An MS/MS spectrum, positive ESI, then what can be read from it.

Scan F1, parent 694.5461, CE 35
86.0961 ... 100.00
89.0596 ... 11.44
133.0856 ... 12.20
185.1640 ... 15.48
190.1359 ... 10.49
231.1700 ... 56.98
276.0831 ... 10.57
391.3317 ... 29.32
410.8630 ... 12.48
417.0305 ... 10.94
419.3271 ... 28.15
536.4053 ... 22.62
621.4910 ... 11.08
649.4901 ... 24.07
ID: Small ions: 89.0596 C4H9O2+, 86.0961 C5H12N+. RT = 2.9 min

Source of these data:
Organism or sample type: Homo sapiens
Mass spectrometer: Obitrap ID-X Tribrid
Clinical group: deceased body donor
Time: 219 days post-mortem
Method: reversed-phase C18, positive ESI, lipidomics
Decomposition stage: Skeletonised
Material: tibial bone
Data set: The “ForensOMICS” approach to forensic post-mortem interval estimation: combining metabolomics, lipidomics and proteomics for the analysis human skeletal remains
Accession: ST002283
